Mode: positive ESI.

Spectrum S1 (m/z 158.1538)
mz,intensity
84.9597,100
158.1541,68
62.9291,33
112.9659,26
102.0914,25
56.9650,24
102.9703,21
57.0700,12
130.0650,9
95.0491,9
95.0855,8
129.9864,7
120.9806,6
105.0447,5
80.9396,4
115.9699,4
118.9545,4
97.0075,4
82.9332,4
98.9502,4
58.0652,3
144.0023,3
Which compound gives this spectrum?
Ion formula probably C9H20NO+. This spectrum alone may not be enough to confirm it. Some main peaks are unassigned, so the spectrum may be mixed. The spectrum may be mixed. Elutes at 4.3 min. Collision energy 60.

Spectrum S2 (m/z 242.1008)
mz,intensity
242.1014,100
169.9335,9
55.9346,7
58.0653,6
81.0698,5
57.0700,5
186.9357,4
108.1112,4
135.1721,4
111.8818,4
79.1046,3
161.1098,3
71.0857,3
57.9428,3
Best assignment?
Composition C10H13N5NaO+; not identified further. Another ion of the same compound would help confirm this. Elutes at 3.1 min. Collision energy 60.

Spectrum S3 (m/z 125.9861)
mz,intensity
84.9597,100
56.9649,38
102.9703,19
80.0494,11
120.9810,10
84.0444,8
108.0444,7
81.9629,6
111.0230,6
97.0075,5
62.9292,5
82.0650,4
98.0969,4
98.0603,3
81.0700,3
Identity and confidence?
Likely calcium adduct ion: CaC3H4NO2+. Elutes at 4.3 min. Collision energy 60.

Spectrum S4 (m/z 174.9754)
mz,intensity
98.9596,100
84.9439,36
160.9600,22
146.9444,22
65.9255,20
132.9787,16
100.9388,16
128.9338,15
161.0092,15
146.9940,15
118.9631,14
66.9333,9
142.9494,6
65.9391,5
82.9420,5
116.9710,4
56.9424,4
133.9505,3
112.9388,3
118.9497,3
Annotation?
Reads as inorganic or metal-containing ion. Elutes at 4.5 min. Collision energy 60.

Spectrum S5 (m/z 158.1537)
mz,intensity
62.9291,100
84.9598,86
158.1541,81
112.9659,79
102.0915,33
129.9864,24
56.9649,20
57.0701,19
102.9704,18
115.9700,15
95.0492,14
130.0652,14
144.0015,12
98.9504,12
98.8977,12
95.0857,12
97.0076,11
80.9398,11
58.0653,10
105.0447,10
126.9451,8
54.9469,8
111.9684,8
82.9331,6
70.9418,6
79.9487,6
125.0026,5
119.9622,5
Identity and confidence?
Mass differences fit C4H8 to 102.0915. Ion formula probably C9H20NO+. This spectrum alone may not be enough to confirm it. Some main peaks are unassigned, so the spectrum may be mixed. Elutes at 3.1 min. Collision energy 60.

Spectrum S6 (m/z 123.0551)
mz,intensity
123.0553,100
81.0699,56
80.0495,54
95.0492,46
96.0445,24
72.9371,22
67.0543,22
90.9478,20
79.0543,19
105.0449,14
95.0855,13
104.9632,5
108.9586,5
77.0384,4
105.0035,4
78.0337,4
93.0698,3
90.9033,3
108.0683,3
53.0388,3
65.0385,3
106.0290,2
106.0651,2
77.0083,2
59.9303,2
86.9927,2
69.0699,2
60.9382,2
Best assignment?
Mass differences fit HCN to 96.0445, HNCO to 80.0495. Fragment formulas: 96.0445 C5H6NO+, 80.0495 C5H6N+. Composition C6H7N2O+; not identified further. The spectrum may be mixed. Elutes at 4.3 min. Collision energy 60.

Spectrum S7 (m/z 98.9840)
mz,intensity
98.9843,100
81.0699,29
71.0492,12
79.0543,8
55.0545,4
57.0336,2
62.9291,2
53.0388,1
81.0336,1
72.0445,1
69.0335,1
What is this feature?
No formula scored well. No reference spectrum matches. The spectrum may be mixed. Elutes at 3.2 min. Collision energy 60.

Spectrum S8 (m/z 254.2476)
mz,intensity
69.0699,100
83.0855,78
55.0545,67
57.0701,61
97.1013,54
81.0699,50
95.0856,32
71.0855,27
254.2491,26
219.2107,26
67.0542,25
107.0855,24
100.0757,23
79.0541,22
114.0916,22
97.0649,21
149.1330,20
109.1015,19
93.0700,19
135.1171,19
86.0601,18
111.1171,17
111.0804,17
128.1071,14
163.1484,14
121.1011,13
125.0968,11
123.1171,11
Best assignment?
Mass differences fit H2O + NH3 to 219.2107. Fragments: 83.0855 C6H11+, 69.0699 C5H9+, 55.0545 C4H7+. A weak lead: FA 16:1 amide, C16H31NO, [M+H]+. Elutes at 4.3 min. Collision energy 60.

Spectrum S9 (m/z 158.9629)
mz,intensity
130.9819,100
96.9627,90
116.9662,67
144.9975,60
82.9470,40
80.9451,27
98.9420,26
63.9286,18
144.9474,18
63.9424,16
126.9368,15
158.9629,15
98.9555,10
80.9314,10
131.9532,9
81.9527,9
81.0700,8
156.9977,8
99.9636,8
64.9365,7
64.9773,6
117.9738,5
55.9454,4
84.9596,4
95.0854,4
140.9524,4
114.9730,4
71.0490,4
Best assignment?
Reads as inorganic or metal-containing ion. The spectrum may be mixed. Elutes at 4.4 min. Collision energy 60.

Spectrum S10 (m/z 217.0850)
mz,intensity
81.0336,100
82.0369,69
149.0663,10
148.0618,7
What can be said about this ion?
No formula scored well. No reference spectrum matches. The spectrum may be mixed. Elutes at 3.9 min. Collision energy 60.

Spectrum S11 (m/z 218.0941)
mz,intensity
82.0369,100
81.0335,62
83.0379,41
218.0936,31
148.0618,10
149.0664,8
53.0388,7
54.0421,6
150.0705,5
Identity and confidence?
No formula scored well. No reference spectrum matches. Elutes at 3.9 min. Collision energy 60.

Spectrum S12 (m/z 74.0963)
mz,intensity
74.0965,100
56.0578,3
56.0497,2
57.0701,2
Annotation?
Mass differences fit NH3 to 57.0701. Composition C4H12N+; not identified further. Elutes at 3.8 min. Collision energy 60.

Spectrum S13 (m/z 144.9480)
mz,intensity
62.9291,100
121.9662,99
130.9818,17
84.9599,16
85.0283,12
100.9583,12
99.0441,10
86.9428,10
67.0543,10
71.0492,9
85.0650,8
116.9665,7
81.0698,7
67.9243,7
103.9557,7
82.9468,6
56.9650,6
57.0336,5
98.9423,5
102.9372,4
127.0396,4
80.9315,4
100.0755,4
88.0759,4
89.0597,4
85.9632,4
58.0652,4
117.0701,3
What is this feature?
Reads as inorganic or metal-containing ion. The spectrum may be mixed. Elutes at 4.2 min. Collision energy 60.

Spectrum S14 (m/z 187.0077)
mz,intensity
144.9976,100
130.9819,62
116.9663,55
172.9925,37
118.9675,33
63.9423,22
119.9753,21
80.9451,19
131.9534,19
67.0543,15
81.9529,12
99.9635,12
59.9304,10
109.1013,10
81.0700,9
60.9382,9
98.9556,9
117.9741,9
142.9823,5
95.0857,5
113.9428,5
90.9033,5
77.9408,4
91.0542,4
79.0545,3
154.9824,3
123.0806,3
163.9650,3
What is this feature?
Reads as inorganic or metal-containing ion. Elutes at 3.1 min. Collision energy 60.

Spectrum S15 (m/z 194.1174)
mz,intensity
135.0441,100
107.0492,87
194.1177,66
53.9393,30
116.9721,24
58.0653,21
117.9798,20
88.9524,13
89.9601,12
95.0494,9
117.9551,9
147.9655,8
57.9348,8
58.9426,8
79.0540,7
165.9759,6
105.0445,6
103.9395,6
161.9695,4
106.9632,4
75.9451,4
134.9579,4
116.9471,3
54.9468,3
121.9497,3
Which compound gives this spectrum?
Mass differences fit C3H9N to 135.0441. No formula scored well. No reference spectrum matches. Elutes at 4.2 min. Collision energy 60.

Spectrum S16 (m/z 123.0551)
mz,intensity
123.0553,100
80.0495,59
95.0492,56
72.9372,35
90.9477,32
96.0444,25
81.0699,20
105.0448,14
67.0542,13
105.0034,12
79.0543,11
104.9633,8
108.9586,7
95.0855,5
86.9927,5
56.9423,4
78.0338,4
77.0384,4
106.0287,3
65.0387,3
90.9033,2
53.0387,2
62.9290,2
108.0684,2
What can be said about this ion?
Mass differences fit HCN to 96.0444, HNCO to 80.0495. Fragment formulas: 96.0444 C5H6NO+, 80.0495 C5H6N+. [M+H]+ of C6H6N2O; probably Nicotinamide, NC(=O)c1cccnc1 or a near isomer. The spectrum may be mixed. Elutes at 3.2 min. Collision energy 60.

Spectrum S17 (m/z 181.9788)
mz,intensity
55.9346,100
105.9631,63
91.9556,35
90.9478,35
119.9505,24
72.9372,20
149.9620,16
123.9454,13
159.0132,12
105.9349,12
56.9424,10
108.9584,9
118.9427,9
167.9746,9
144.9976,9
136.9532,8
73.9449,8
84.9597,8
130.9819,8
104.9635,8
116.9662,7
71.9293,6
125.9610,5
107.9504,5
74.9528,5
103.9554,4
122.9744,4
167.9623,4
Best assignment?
Reads as inorganic or metal-containing ion. The spectrum may be mixed. Elutes at 4.6 min. Collision energy 60.

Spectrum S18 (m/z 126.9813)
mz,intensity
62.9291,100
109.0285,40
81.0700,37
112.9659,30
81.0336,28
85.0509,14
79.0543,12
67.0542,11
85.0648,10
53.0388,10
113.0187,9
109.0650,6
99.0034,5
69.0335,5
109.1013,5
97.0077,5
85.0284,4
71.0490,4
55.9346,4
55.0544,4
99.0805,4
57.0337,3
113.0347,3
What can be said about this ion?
Likely copper adduct ion: CuC2H8O2+. The spectrum may be mixed. Elutes at 3.2 min. Collision energy 60.

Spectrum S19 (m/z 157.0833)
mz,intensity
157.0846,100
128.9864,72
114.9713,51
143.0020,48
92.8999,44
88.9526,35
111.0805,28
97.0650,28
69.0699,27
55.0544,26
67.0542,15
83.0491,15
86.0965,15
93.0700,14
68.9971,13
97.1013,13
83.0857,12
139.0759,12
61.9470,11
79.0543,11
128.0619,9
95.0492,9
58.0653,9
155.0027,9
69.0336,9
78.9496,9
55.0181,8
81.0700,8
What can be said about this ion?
No formula scored well. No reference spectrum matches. Elutes at 3.8 min. Collision energy 60.

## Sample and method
MS platform: Thermo Q Exactive Orbitrap
Method: positive mode, data-dependent top5 MS2
Material: cytokinin standard mix
Run type: standard
This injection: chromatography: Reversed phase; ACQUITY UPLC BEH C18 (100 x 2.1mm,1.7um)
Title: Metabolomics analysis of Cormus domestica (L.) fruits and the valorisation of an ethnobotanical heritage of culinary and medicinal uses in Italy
